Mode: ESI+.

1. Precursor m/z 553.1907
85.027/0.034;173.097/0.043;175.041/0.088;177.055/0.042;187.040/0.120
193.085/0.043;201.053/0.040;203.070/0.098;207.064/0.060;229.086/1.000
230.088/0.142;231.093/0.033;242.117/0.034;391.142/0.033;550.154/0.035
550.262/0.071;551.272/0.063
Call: Ion formula probably C26H33O13+. Confidence 0.69. Retention 2.1 min.
Chance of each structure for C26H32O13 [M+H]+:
- Resveratrol 3,4'-diglucoside, OCC1OC(Oc2ccc(C=Cc3cc(O)cc(OC4OC(CO)C(O)C(O)C4O)c3)cc2)C(O)C(O)C1O 0.04
- OCC1OC(Oc2cc(C=Cc3ccc(O)cc3)cc(OC3OC(CO)C(O)C(O)C3O)c2)C(O)C(O)C1O 0.04
- OCC1OC(OC2C(CO)OC(Oc3cc(O)cc(C=Cc4ccc(O)cc4)c3)C(O)C2O)C(O)C(O)C1O 0.03
- something else 0.89
Peak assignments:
- 173.097 C12H13O+
- 177.055 C10H9O3+
- 193.085 C11H13O3+
- 203.070 C12H11O3+
- 207.064 C11H11O4+
- 229.086 C14H13O3+

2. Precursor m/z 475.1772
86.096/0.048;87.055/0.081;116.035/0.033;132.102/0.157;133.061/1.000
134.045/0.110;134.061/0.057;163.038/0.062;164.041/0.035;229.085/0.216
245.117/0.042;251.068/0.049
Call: Fragments with one fitting formula: 132.102 C6H14NO2+, 87.055 C3H7N2O+. Retention 0.3 min.

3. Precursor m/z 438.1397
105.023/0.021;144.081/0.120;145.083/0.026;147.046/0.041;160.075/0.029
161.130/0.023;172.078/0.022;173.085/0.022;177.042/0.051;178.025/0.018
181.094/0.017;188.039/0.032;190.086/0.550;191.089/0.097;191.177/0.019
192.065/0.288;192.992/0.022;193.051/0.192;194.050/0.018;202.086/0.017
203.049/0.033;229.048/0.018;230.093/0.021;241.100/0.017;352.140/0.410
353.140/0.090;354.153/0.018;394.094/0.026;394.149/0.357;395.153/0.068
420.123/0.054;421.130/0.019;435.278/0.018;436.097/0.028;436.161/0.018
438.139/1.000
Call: Neutral losses: CO2 to 394.149, C3H2O3 to 352.140. Fragments with one fitting formula: 144.081 C10H10N+. Retention 1.8 min.

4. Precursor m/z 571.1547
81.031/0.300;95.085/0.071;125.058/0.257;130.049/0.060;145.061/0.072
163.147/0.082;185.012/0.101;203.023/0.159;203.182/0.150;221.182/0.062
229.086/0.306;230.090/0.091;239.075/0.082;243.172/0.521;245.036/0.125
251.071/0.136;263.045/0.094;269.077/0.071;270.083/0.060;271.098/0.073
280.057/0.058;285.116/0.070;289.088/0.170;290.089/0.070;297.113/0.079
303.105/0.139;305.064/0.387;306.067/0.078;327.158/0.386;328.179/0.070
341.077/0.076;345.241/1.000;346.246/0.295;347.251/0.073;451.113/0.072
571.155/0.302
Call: Fragments with one fitting formula: 145.061 C5H9N2O3+, 95.085 C7H11+. Retention 0.6 min.

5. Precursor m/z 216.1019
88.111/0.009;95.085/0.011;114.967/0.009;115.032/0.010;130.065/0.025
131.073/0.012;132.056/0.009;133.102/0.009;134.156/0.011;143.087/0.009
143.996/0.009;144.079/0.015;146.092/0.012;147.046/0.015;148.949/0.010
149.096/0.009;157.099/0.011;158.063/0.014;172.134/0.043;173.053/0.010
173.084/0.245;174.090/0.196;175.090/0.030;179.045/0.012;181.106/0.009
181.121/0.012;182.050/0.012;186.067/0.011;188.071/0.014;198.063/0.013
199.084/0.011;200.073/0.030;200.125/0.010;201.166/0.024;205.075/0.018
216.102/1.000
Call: Ion C13H14NO2+, likely [M+H]+ of C13H13NO2; structure open. Retention 1.8 min.

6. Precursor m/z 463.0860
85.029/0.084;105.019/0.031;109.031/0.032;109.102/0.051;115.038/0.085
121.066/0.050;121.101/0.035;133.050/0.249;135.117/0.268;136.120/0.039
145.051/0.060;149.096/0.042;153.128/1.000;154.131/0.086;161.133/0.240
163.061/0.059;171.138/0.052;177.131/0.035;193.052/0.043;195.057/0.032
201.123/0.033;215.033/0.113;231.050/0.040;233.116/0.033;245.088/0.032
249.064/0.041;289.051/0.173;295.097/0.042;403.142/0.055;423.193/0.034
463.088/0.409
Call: Formula candidates: C15H20N4O11P+ (85% of fragment height). Fragments with one fitting formula: 171.138 C10H19O2+, 161.133 C12H17+, 153.128 C10H17O+, 145.051 C7H5N4+, 133.050 C5H9O4+, 85.029 C4H5O2+. Retention 1.9 min.

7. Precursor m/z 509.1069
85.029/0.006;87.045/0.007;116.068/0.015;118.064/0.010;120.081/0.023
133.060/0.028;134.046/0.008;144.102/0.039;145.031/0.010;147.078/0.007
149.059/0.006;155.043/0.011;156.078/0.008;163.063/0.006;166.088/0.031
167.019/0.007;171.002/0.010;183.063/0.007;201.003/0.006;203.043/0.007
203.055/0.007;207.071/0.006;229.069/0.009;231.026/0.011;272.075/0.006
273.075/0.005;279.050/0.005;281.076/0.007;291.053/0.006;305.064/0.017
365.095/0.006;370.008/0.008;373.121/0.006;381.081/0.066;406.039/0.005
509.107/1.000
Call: Fragments with one fitting formula: 144.102 C7H14NO2+, 134.046 C5H4N5+. Retention 0.3 min.

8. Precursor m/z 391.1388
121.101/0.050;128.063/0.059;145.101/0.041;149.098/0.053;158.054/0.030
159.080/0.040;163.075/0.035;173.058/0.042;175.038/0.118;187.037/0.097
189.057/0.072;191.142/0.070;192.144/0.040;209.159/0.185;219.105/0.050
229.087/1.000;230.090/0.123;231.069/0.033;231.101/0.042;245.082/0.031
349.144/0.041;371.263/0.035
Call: Ion C20H23O8+, likely [M+H]+ of C20H22O8; structure open. Confidence 0.89. Retention 2.1 min.
Peak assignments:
- 121.101 C9H13+
- 145.101 C11H13+
- 175.038 C10H7O3+
- 229.087 C14H13O3+
- 231.101 C14H15O3+

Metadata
Source: Citrus sinensis
Instrument: maXis 4G
Study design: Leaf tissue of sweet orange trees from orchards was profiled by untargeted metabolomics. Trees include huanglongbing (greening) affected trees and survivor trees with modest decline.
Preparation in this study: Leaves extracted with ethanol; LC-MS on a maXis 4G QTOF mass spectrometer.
Extract: ethanol
Material: leaf
Method: maXis 4G LC-MS
Dataset: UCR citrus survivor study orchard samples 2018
